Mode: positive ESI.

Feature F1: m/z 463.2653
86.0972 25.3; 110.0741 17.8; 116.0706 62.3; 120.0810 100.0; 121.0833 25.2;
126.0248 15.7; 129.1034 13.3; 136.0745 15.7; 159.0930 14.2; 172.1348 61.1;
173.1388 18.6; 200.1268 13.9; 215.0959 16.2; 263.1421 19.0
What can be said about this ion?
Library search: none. No confident formula. Fragments with one fitting formula: 120.0810 C8H10N+, 116.0706 C5H10NO2+, 86.0972 C5H12N+. Possible markers: 120.0810 (phenylalanine immonium), 86.0972 (leucine or isoleucine immonium). It comes off at 4.2 min.

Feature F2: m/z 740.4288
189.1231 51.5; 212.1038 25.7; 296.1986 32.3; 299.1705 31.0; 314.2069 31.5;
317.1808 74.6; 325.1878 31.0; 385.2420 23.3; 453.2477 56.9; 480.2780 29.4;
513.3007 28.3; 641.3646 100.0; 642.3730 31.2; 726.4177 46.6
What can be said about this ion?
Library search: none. Tentative formulas, best first: C40H63NNaO10+ (100% of fragment height). It comes off at 4.2 min.

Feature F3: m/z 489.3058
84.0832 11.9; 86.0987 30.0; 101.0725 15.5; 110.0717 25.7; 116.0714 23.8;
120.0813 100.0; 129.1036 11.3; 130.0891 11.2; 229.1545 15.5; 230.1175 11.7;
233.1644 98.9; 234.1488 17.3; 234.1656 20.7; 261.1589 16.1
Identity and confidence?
Ion formula probably C26H41N4O5+. It comes off at 4.3 min.
Peaks:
261.1589 C15H21N2O2+
234.1488 C14H20NO2+
233.1644 C14H21N2O+
230.1175 C14H16NO2+
229.1545 C11H21N2O3+
120.0813 C8H10N+
116.0714 C5H10NO2+
110.0717 C5H8N3+

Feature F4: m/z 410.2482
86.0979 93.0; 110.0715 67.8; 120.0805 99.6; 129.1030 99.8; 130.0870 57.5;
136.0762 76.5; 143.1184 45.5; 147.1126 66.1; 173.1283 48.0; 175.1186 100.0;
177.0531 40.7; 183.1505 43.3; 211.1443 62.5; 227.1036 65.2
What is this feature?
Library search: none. No confident formula. Fragments with one fitting formula: 143.1184 C7H15N2O+, 130.0870 C6H12NO2+, 129.1030 C6H13N2O+, 120.0805 C8H10N+. Possible markers: 120.0805 (phenylalanine immonium). It comes off at 4.3 min.

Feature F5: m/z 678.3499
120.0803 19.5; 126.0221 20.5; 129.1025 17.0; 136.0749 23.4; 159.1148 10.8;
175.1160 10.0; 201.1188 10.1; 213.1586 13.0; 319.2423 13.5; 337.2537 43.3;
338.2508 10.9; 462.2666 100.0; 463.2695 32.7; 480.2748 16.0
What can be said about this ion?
Ion C32H56NO12S+, likely [M+H]+ of C32H55NO12S; structure open. It comes off at 4.3 min.
Peaks:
462.2666 C22H40NO9+
175.1160 C9H19OS+
159.1148 C12H15+
136.0749 C8H10NO+
126.0221 C2H8NO3S+
120.0803 C8H10N+
Structure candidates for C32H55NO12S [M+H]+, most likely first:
0.44 CC(CCC(=O)NCCS(=O)(=O)O)C1CCC2C3C(O)CC4CC(OC5OC(CO)C(O)C(O)C5O)CCC4(C)C3CC(O)C12C
0.56 something else

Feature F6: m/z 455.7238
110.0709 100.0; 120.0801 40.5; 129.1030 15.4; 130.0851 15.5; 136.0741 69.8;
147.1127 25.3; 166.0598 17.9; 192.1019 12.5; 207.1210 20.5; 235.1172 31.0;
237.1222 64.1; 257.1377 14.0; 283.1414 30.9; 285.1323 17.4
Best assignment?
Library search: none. No confident formula. Fragments with one fitting formula: 129.1030 C6H13N2O+. It comes off at 4.4 min.

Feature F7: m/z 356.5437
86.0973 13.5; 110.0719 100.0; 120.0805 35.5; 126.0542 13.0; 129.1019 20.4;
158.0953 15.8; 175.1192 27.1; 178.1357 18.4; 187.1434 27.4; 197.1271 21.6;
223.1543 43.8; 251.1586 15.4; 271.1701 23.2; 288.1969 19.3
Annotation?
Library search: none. No confident formula. Fragments with one fitting formula: 120.0805 C8H10N+, 86.0973 C5H12N+. Possible markers: 120.0805 (phenylalanine immonium). It comes off at 4.4 min.

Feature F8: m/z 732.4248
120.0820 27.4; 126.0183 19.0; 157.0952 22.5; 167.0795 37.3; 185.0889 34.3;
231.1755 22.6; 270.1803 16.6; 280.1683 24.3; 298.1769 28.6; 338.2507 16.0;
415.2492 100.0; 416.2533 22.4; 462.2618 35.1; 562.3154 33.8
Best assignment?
Ion formula probably C36H58N7O9+. A better scan would help confirm this. It comes off at 4.4 min.
Peaks:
280.1683 C19H22NO+
270.1803 C13H24N3O3+
231.1755 C16H23O+
126.0183 C5H4NO3+

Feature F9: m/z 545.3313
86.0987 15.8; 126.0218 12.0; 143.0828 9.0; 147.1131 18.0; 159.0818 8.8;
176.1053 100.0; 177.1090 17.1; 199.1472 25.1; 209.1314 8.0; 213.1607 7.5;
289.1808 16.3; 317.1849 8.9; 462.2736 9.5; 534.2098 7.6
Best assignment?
Ion C29H45N4O6+, likely [M+H]+ of C29H44N4O6; structure open. A better scan would help confirm this. It comes off at 4.5 min.
Peaks:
462.2736 C28H36N3O3+ (loss of CH9NO3)
317.1849 C18H25N2O3+
213.1607 C11H21N2O2+
209.1314 C16H17+
199.1472 C15H19+
176.1053 C11H14NO+
147.1131 C6H15N2O2+

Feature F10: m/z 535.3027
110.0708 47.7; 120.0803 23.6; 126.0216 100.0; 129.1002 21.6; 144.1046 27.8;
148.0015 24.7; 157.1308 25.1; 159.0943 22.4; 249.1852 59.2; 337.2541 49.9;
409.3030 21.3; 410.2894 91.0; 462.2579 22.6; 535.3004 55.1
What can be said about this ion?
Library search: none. No confident formula. It comes off at 4.7 min.

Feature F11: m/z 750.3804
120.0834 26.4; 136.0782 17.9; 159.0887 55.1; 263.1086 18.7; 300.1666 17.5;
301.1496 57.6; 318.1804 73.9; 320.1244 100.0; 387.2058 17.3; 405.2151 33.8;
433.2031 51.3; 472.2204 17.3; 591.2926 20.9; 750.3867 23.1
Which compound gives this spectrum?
Ion C38H52N7O9+, likely [M+H]+ of C38H51N7O9; structure open. Likely class: Polypeptides. It comes off at 4.7 min.
Peaks:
750.3867 C38H52N7O9+ (precursor)
318.1804 C17H24N3O3+
263.1086 C7H15N6O5+

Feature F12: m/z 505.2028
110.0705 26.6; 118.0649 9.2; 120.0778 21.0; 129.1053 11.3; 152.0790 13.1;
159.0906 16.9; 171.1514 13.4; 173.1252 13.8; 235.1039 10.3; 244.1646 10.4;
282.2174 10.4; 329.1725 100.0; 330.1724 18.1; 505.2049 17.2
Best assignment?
Ion formula probably C24H34NaO10+. A better scan would help confirm this. It comes off at 4.8 min.

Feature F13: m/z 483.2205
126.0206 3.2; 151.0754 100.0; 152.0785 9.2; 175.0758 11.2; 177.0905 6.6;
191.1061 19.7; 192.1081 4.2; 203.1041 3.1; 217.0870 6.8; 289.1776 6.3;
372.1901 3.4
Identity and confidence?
Ion C24H35O10+, likely [M+H]+ of C24H34O10; structure open. It comes off at 4.8 min.
Peaks:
289.1776 C18H25O3+
217.0870 C13H13O3+
191.1061 C12H15O2+
177.0905 C11H13O2+
175.0758 C11H11O2+
151.0754 C9H11O2+

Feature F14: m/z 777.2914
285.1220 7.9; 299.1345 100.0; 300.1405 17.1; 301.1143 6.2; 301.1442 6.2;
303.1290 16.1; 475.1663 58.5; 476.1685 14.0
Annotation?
Ion C39H45N4O13+, likely [M+H]+ of C39H44N4O13; structure open. Likely class: Tetrapyrroles and derivatives. It comes off at 4.9 min.
Peaks:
285.1220 C16H17N2O3+

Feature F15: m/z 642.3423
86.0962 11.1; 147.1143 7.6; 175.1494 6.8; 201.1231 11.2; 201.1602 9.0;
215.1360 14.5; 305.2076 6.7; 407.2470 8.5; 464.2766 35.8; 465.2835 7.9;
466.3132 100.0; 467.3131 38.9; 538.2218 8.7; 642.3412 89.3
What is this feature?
Ion C32H52NO12+, likely [M+H]+ of C32H51NO12; structure open. A better scan would help confirm this. It comes off at 5.0 min.
Peaks:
642.3412 C32H52NO12+ (precursor)
467.3131 C30H43O4+
466.3132 C26H44NO6+
465.2835 C26H41O7+
464.2766 C29H38NO4+
305.2076 C19H29O3+
86.0962 C5H12N+
Structure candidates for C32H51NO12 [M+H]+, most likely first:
0.12 C[N+](C)(C)CC(CC(=O)[O-])OC(=O)CCCCCCCCCCCCc1cc(O)cc(OC2OC(C(=O)O)C(O)C(O)C2O)c1 (in silico)
0.88 something else

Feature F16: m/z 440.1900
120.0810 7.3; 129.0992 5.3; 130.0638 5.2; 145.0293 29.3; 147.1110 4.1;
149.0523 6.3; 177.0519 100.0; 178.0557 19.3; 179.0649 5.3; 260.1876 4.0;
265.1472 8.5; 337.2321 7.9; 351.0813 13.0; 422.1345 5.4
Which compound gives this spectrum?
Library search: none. No confident formula. Fragments with one fitting formula: 120.0810 C8H10N+. It comes off at 5.0 min.

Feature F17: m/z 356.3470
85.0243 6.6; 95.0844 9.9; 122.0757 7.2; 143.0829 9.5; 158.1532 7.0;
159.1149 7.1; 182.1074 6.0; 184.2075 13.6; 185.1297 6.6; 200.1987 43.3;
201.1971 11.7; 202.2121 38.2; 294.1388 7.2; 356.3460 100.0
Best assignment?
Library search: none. No confident formula. It comes off at 5.1 min.

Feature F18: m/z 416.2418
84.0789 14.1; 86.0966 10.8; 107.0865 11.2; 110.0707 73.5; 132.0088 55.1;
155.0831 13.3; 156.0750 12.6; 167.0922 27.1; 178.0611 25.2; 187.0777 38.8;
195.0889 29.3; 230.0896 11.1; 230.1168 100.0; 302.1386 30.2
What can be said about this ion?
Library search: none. No confident formula. Fragments with one fitting formula: 107.0865 C8H11+, 86.0966 C5H12N+. It comes off at 5.1 min.

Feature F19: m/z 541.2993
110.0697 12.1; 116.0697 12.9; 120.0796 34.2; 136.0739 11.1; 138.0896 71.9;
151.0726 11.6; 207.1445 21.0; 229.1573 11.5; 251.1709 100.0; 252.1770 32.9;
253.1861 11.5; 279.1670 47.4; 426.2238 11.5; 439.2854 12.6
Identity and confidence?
Ion formula probably C29H41N4O6+. A better scan would help confirm this. It comes off at 5.1 min.
Peaks:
426.2238 C25H32NO5+
253.1861 C9H25N4O4+
251.1709 C9H23N4O4+
229.1573 C16H21O+
207.1445 C7H19N4O3+
120.0796 C8H10N+
116.0697 C5H10NO2+
110.0697 C5H8N3+

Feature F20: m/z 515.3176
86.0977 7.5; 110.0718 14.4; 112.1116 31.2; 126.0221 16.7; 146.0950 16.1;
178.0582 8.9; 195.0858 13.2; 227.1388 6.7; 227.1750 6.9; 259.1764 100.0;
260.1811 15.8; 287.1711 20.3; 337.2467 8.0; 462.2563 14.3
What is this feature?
Ion formula probably C28H43N4O5+. A better scan would help confirm this. It comes off at 5.1 min.
Peaks:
337.2467 C19H33N2O3+
287.1711 C12H23N4O4+
259.1764 C11H23N4O3+
227.1750 C12H23N2O2+
227.1388 C11H19N2O3+
195.0858 C8H11N4O2+
146.0950 C10H12N+
112.1116 C7H14N+
110.0718 C5H8N3+
Structure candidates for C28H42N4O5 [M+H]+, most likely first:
0.11 CC(C)CC1NCCN(C(Cc2ccccc2)C(=O)N2CCC(CC(N)=O)C2C(=O)OC(C)(C)C)C1=O
0.89 something else

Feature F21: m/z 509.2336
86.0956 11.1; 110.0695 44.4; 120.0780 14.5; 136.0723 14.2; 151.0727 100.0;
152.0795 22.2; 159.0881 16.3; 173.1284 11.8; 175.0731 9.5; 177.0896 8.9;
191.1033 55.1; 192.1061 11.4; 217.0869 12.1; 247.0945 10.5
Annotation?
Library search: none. No confident formula. Fragments with one fitting formula: 86.0956 C5H12N+. It comes off at 5.1 min.

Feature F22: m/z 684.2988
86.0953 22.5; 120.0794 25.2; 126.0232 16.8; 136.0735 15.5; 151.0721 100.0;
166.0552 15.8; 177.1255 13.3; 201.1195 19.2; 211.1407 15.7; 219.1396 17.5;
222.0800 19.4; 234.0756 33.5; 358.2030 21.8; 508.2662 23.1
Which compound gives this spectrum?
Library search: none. No confident formula. Mass differences fit C6H8O6 to 508.2662. Fragments with one fitting formula: 86.0953 C5H12N+. Possible markers: 86.0953 (leucine or isoleucine immonium). It comes off at 5.2 min.

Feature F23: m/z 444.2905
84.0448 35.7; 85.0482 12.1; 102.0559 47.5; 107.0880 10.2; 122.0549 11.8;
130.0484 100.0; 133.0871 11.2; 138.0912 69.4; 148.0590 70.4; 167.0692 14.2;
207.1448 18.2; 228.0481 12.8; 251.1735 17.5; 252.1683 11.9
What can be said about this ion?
[M+H]+ of C23H41NO7; probably 2-(17-carboxyheptadecanoylamino)pentanedioic acid, O=C(O)CCCCCCCCCCCCCCCCC(=O)NC(CCC(=O)O)C(=O)O or a near isomer. Likely class: Carboxylic acids and derivatives. It comes off at 5.2 min.
Peaks:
228.0481 C9H10NO6+
167.0692 C9H11O3+
148.0590 C5H10NO4+
138.0912 C8H12NO+
130.0484 C5H8NO3+
102.0559 C4H8NO2+
84.0448 C4H6NO+
Structure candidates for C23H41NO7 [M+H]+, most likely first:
0.70 2-(17-carboxyheptadecanoylamino)pentanedioic acid, O=C(O)CCCCCCCCCCCCCCCCC(=O)NC(CCC(=O)O)C(=O)O
0.30 something else

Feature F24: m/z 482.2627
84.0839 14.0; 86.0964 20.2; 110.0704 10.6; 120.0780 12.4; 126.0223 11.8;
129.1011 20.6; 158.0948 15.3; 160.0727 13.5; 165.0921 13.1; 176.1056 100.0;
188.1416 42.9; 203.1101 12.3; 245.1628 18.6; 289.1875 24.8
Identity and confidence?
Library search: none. No confident formula. Fragments with one fitting formula: 86.0964 C5H12N+. Possible markers: 86.0964 (leucine or isoleucine immonium). It comes off at 5.3 min.

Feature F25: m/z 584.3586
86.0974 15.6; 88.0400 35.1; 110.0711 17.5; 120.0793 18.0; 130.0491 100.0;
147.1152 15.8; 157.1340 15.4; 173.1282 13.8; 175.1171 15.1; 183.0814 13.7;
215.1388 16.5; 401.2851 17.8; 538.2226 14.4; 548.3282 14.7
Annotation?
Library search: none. No confident formula. Fragments with one fitting formula: 157.1340 C8H17N2O+, 88.0400 C3H6NO2+, 86.0974 C5H12N+. Possible markers: 86.0974 (leucine or isoleucine immonium). It comes off at 5.3 min.

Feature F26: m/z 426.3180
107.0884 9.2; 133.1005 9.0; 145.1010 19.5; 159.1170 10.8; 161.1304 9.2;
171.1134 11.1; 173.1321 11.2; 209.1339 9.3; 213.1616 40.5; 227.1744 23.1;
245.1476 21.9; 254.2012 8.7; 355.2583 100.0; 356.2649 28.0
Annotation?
Composition C24H44NO5+; not identified further. A better scan would help confirm this. Much of the strong signal is not assigned to this ion. It comes off at 5.4 min.

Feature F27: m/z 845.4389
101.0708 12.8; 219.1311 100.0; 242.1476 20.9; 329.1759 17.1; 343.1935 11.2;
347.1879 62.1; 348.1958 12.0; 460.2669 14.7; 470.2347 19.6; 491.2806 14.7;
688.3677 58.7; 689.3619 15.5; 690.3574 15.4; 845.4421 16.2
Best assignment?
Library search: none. No confident formula. Fragments with one fitting formula: 101.0708 C4H9N2O+. It comes off at 5.5 min.

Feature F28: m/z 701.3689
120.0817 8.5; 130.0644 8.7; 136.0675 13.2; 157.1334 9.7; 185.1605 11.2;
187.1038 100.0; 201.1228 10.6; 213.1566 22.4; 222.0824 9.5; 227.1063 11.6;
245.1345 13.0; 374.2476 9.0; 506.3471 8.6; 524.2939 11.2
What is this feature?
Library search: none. No confident formula. It comes off at 5.5 min.

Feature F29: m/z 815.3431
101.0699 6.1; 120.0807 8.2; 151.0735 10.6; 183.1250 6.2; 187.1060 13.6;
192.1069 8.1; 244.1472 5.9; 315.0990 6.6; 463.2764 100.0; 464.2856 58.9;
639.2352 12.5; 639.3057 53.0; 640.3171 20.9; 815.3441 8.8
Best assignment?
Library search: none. No confident formula. Fragments with one fitting formula: 120.0807 C8H10N+, 101.0699 C4H9N2O+. It comes off at 5.8 min.

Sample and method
Organism: Mus musculus
Mass spectrometer: maXis
Study design: Antibiotic-treated mice were gavaged with individual bile acids (glycocholic, taurocholic, tyrosocholic, or a phenylalanocholic/leucocholic/tyrosocholic mix) or vehicle. Tissues and blood from many body sites were profiled by LC-MS to map bile acid distribution.
Preparation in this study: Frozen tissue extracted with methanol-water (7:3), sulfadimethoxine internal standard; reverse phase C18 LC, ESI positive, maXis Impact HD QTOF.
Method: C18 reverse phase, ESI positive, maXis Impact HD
Extract: methanol-water (7:3)
Material: ileum
Treatment: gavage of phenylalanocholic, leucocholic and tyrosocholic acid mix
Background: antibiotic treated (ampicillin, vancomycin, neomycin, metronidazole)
Health: healthy
Project: Antibiotic Mice All Tissue
